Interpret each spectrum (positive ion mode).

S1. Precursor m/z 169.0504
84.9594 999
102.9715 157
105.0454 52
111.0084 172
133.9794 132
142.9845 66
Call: Tentative composition C8H9O4+. This scan alone may not settle the call. Some main peaks are unassigned, so the spectrum may be mixed. It comes off at 85 s.

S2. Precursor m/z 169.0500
68.9975 100 C3HO2+
84.9592 999
95.0499 55 C6H7O+ (loss of C2H2O3)
102.9723 123
109.0616 51
111.0083 619 C5H3O3+ (loss of C3H6O)
120.9814 82
126.0319 178
141.0546 298 C7H9O3+ (loss of CO)
169.0533 59
Call: The ion is C8H9O4+. Likely class: Organooxygen compounds. (p = 0.99). It comes off at 92 s.

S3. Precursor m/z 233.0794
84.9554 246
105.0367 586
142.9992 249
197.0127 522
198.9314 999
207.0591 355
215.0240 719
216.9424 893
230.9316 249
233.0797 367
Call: The ion is C11H14NaO4+. Another ion of the same compound would help confirm this. Some main peaks are unassigned, so the spectrum may be mixed. It comes off at 96 s.

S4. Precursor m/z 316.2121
81.0701 36
84.0821 49 C5H10N+
102.0915 519 C5H12NO+
105.0338 370 C7H5O+
115.0394 62 C5H7O3+
123.1166 177 C9H15+
128.1071 85 C7H14NO+
149.0603 999 C9H9O2+
150.0646 136
316.2143 79 C16H30NO5+ precursor
Call: A weak lead: CAR 9:1;O, C16H29NO5, [M+H]+. This scan alone may not settle the call. (p = 0.58). It comes off at 137 s.

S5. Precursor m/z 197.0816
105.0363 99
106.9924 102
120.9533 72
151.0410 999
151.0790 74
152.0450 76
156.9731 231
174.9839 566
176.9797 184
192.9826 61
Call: Tentative composition C10H13O4+. Some main peaks are unassigned, so the spectrum may be mixed. It comes off at 129 s.

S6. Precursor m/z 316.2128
81.0695 66 C6H9+
84.0808 83 C5H10N+
102.0916 806 C5H12NO+
105.0340 436 C7H5O+
115.0397 101 C5H7O3+
123.1170 303 C9H15+
128.1072 78 C7H14NO+
149.0603 999 C9H9O2+
150.0650 123
316.2118 164 C16H30NO5+ precursor
Call: Ion C16H30NO5+, likely [M+H]+ of C16H29NO5; structure open. Likely class: Fatty Acyls. (p = 0.89). It comes off at 138 s.
Chance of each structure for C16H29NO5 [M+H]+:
- 0.21 COC(=O)CCC(=O)OCCN1C(C)(C)CC(O)CC1(C)C
- 0.06 COC(=O)CCC(=O)OC1CC(C)(C)N(CCO)C(C)(C)C1 (in silico)
- 0.73 not listed

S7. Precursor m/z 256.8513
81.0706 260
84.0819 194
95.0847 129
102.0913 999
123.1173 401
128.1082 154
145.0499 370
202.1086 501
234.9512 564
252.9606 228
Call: No confident formula. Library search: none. It comes off at 165 s.

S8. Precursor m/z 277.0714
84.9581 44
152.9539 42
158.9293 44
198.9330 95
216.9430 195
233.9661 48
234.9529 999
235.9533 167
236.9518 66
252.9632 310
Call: Reads as inorganic or metal-containing ion. (p = 0.80). It comes off at 119 s.

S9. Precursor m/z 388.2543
89.0598 999 C4H9O2+
90.0628 42
107.0706 30
133.0860 888 C6H13O3+
134.0887 68
177.1131 256 C8H17O4+
178.1176 31
205.0907 31
327.2001 32
371.2266 111 C16H35O9+ (loss of NH3)
Call: [M+NH4]+ of C16H34O9, probably Octaethylene glycol, OCCOCCOCCOCCOCCOCCOCCOCCO. Likely class: Organooxygen compounds. (p = 0.88). It comes off at 170 s.
Chance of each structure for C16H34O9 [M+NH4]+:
- 0.88 Octaethylene glycol, OCCOCCOCCOCCOCCOCCOCCOCCO
- 0.12 not listed

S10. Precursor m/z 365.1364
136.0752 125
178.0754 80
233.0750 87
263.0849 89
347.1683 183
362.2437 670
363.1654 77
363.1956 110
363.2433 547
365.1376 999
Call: No confident formula. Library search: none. It comes off at 163 s.

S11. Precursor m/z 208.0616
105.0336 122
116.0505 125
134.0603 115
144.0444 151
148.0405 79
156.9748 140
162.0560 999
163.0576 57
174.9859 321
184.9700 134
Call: Reads as calcium adduct ion (CaC7H15NO2Na+). (p = 0.70). It comes off at 95 s.

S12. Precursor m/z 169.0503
68.9971 156 C3HO2+
84.9597 512
102.9697 116
109.0274 55 C6H5O2+ (loss of C2H4O2)
111.0076 999 C5H3O3+ (loss of C3H6O)
112.0103 58
124.0161 92
126.0309 203
127.0369 38
141.0560 310 C7H9O3+ (loss of CO)
Call: [M+H]+ of C8H8O4; best candidate, uncertain: 2,6-Dimethoxyquinone, COC1=CC(=O)C=C(OC)C1=O. Likely class: Organooxygen compounds. (p = 0.59). It comes off at 112 s.
Chance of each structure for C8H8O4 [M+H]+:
- 0.59 2,6-Dimethoxyquinone, COC1=CC(=O)C=C(OC)C1=O
- 0.14 2,5-Dimethoxy-1,4-benzoquinone, COC1=CC(=O)C(OC)=CC1=O
- 0.05 4,5-dimethoxycyclohexa-3,5-diene-1,2-dione, COC1=CC(=O)C(=O)C=C1OC
- 0.04 3,5-dimethoxycyclohexa-3,5-diene-1,2-dione, COC1=CC(=O)C(=O)C(OC)=C1
- 0.18 not listed

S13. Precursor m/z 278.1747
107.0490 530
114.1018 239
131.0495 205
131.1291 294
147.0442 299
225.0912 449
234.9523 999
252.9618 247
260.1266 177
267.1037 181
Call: Small ions: 131.1291 C5H15N4+. No confident formula. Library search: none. It comes off at 169 s.

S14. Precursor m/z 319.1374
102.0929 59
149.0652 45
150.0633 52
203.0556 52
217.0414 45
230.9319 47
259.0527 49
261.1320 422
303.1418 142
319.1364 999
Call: Tentative composition C12H24NaO8+. This scan alone may not settle the call. It comes off at 132 s.

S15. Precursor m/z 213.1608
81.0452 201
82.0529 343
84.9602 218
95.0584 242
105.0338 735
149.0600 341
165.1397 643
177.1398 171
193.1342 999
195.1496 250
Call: Ion C11H21N2O2+, likely [M+H]+ of C11H20N2O2; structure open. It comes off at 132 s.

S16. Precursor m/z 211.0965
77.0398 76 C6H5+
84.9606 169
105.0340 999 C7H5O+
133.9778 96
140.0455 74
149.0603 545 C9H9O2+ (loss of C2H6O2)
165.1380 67
174.9870 166
176.9826 132
193.1339 61
Call: Ion C11H15O4+, likely [M+H]+ of C11H14O4; structure open. (p = 0.82). It comes off at 113 s.
Chance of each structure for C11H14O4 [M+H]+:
- 0.29 2-(2-Hydroxyethoxy)ethyl benzoate, O=C(OCCOCCO)c1ccccc1
- 0.05 2-(1-hydroxyethoxy)ethyl benzoate, CC(O)OCCOC(=O)c1ccccc1
- 0.04 2-(methoxymethoxy)ethyl benzoate, COCOCCOC(=O)c1ccccc1
- 0.62 not listed

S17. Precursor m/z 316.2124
102.0916 270 C5H12NO+
105.0334 362 C7H5O+
115.0400 40 C5H7O3+
123.1173 113 C9H15+
128.1073 37
149.0608 999 C9H9O2+
150.0641 117
185.0508 49
261.1300 86
316.2106 36 C16H30NO5+ precursor
Call: Tentative composition C16H30NO5+. This scan alone may not settle the call. (p = 0.84). It comes off at 129 s.

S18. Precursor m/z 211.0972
84.9593 252
95.0499 159 C6H7O+
102.9696 72
105.0337 999 C7H5O+ benzoyl
133.9800 90
142.9875 170
149.0604 521 C9H9O2+ (loss of C2H6O2)
174.9845 100
176.9818 109
193.1353 116
Call: [M+H]+ of C11H14O4, probably 2-(2-Hydroxyethoxy)ethyl benzoate, O=C(OCCOCCO)c1ccccc1. Likely class: Benzene and substituted derivatives. (p = 0.72). It comes off at 114 s.
Chance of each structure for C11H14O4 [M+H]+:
- 0.72 2-(2-Hydroxyethoxy)ethyl benzoate, O=C(OCCOCCO)c1ccccc1
- 0.28 not listed

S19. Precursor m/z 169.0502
68.9987 75 C3HO2+
81.0343 44 C5H5O+ (loss of C3H4O3)
84.9602 395
102.9717 58
111.0081 999 C5H3O3+ (loss of C3H6O)
111.0444 33
124.0124 51
126.0317 270
127.0427 40
141.0557 339 C7H9O3+ (loss of CO)
Call: [M+H]+ of C8H8O4; best candidate, uncertain: 2,6-Dimethoxyquinone, COC1=CC(=O)C=C(OC)C1=O. Likely class: Organooxygen compounds. (p = 0.59). It comes off at 110 s.
Chance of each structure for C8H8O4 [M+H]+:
- 0.59 2,6-Dimethoxyquinone, COC1=CC(=O)C=C(OC)C1=O
- 0.14 2,5-Dimethoxy-1,4-benzoquinone, COC1=CC(=O)C(OC)=CC1=O
- 0.05 4,5-dimethoxycyclohexa-3,5-diene-1,2-dione, COC1=CC(=O)C(=O)C=C1OC
- 0.04 3,5-dimethoxycyclohexa-3,5-diene-1,2-dione, COC1=CC(=O)C(=O)C(OC)=C1
- 0.18 not listed

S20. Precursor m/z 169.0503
68.9970 115 C3HO2+
81.0332 52 C5H5O+ (loss of C3H4O3)
84.9597 462
97.0257 32
102.9695 55
111.0081 999 C5H3O3+ (loss of C3H6O)
120.9810 42
124.0139 50
126.0317 310
141.0558 405 C7H9O3+ (loss of CO)
Call: [M+H]+ of C8H8O4; best candidate, uncertain: 2,6-Dimethoxyquinone, COC1=CC(=O)C=C(OC)C1=O. Likely class: Organooxygen compounds. (p = 0.59). It comes off at 104 s.
Chance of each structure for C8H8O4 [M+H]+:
- 0.59 2,6-Dimethoxyquinone, COC1=CC(=O)C=C(OC)C1=O
- 0.14 2,5-Dimethoxy-1,4-benzoquinone, COC1=CC(=O)C(OC)=CC1=O
- 0.05 4,5-dimethoxycyclohexa-3,5-diene-1,2-dione, COC1=CC(=O)C(=O)C=C1OC
- 0.04 3,5-dimethoxycyclohexa-3,5-diene-1,2-dione, COC1=CC(=O)C(=O)C(OC)=C1
- 0.18 not listed

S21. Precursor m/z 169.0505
68.9980 134 C3HO2+
84.9601 865
98.9731 62
102.9710 208
109.0637 65
111.0078 999 C5H3O3+ (loss of C3H6O)
120.9799 62
124.0152 89
126.0315 301
141.0555 305 C7H9O3+ (loss of CO)
Call: [M+H]+ of C8H8O4; best candidate, uncertain: 2,6-Dimethoxyquinone, COC1=CC(=O)C=C(OC)C1=O. Likely class: Organooxygen compounds. (p = 0.58). It comes off at 94 s.
Chance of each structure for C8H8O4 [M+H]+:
- 0.58 2,6-Dimethoxyquinone, COC1=CC(=O)C=C(OC)C1=O
- 0.14 2,5-Dimethoxy-1,4-benzoquinone, COC1=CC(=O)C(OC)=CC1=O
- 0.05 4,5-dimethoxycyclohexa-3,5-diene-1,2-dione, COC1=CC(=O)C(=O)C=C1OC
- 0.04 3,5-dimethoxycyclohexa-3,5-diene-1,2-dione, COC1=CC(=O)C(=O)C(OC)=C1
- 0.19 not listed

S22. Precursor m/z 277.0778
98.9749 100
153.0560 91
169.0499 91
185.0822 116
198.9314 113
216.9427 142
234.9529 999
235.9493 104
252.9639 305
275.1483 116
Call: Tentative composition C12H13N4O2S+. This scan alone may not settle the call. Some main peaks are unassigned, so the spectrum may be mixed. It comes off at 145 s.

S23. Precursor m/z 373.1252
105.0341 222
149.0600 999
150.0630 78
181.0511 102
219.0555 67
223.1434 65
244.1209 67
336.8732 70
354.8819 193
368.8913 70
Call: Ranked ion formulas (unconfirmed): C15H21N2O9+ (score 0.15, explains 75%). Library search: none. It comes off at 141 s.

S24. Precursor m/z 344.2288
89.0600 999 C4H9O2+
105.0334 240 C7H5O+
133.0862 745 C6H13O3+
153.0555 144 C8H9O3+
163.0752 262 C10H11O2+
177.1128 193 C8H17O4+
185.0820 132 C9H13O4+
243.0546 136
261.0669 211
327.2005 142 C14H31O8+ (loss of NH3)
Call: [M+NH4]+ of C14H30O8, probably heptaethylene glycol, OCCOCCOCCOCCOCCOCCOCCO. (p = 0.73). It comes off at 153 s.
Chance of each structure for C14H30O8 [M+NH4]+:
- 0.73 heptaethylene glycol, OCCOCCOCCOCCOCCOCCOCCO
- 0.27 not listed

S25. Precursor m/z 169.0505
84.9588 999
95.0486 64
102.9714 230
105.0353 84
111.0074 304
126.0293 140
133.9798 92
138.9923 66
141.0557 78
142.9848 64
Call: The ion is C8H9O4+. Some main peaks are unassigned, so the spectrum may be mixed. It comes off at 86 s.

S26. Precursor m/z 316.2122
99.0440 32
105.0343 488 C7H5O+
106.0366 40
115.0362 42
149.0604 999 C9H9O2+
150.0629 137
159.0649 142 C7H11O4+
176.0921 70 C7H14NO4+
216.1248 223 C10H18NO4+
316.2130 53 C16H30NO5+ precursor
Call: Tentative composition C16H30NO5+. This scan alone may not settle the call. (p = 0.68). It comes off at 91 s.
Chance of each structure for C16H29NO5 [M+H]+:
- 0.26 COC(=O)CCC(=O)OCCN1C(C)(C)CC(O)CC1(C)C
- 0.74 not listed

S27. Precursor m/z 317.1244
105.0334 298 C7H5O+
149.0601 999 C9H9O2+
150.0639 90
167.0705 73 C9H11O3+
178.0635 70
182.0571 108
185.0817 60 C9H13O4+
194.0581 162
197.0806 132 C10H13O4+
266.0335 48
Call: Ion C14H21O8+, likely [M+H]+ of C14H20O8; structure open. This scan alone may not settle the call. (p = 0.81). It comes off at 152 s.

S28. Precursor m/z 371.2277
89.0601 999 C4H9O2+
99.0436 143 C5H7O2+
124.0737 73
133.0861 480 C6H13O3+
149.0593 201 C9H9O2+
177.1124 113 C8H17O4+
181.0494 76 C9H9O4+
233.0675 81
299.0829 76
369.1899 347
Call: [M+H]+ of C16H34O9; best candidate, uncertain: Octaethylene glycol, OCCOCCOCCOCCOCCOCCOCCOCCO. This scan alone may not settle the call. (p = 0.64). It comes off at 170 s.
Chance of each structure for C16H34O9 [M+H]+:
- 0.64 Octaethylene glycol, OCCOCCOCCOCCOCCOCCOCCOCCO
- 0.36 not listed

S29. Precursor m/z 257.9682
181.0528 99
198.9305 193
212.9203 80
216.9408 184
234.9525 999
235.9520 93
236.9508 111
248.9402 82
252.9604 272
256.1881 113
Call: Reads as inorganic or metal-containing ion. (p = 0.80). It comes off at 140 s.

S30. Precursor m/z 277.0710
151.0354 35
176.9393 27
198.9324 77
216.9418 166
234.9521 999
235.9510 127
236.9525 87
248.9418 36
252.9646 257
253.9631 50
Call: Reads as inorganic or metal-containing ion. (p = 0.80). It comes off at 118 s.

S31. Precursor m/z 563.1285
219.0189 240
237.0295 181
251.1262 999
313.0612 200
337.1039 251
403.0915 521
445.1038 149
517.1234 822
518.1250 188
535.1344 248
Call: Losses from the precursor: CO to 535.1344, CH2O2 to 517.1234. Ranked ion formulas (unconfirmed): C28H23N2O11+ (score 0.15, explains 97%). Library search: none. It comes off at 149 s.

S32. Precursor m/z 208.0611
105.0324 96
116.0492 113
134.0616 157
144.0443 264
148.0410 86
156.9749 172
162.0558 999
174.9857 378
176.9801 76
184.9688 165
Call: Reads as calcium adduct ion (CaC7H15NO2Na+). (p = 0.70). It comes off at 97 s.

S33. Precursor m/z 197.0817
95.0475 71 C6H7O+
105.0444 88
108.0207 101
138.9635 97
151.0407 999 C8H7O3+ (loss of C2H6O)
152.0438 108
156.9737 139
174.9838 323
176.9813 91
194.9898 71
Call: Tentative composition C10H13O4+. (p = 0.64). It comes off at 139 s.
Chance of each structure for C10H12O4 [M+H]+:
- 0.29 Ethyl vanillate, CCOC(=O)c1ccc(O)c(OC)c1
- 0.71 not listed

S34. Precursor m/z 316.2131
99.0456 27
105.0336 363 C7H5O+
106.0364 39
115.0397 46 C5H7O3+
149.0602 999 C9H9O2+
150.0638 115
159.0652 71 C7H11O4+
176.0934 49 C7H14NO4+
216.1239 178 C10H18NO4+
316.2135 66 C16H30NO5+ precursor
Call: Tentative composition C16H30NO5+. This scan alone may not settle the call. (p = 0.58). It comes off at 96 s.
Chance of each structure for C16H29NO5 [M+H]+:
- 0.23 COC(=O)CCC(=O)OCCN1C(C)(C)CC(O)CC1(C)C
- 0.77 not listed

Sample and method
Organism: Homo sapiens
Mass spectrometer: impact
Material: Stool
Method: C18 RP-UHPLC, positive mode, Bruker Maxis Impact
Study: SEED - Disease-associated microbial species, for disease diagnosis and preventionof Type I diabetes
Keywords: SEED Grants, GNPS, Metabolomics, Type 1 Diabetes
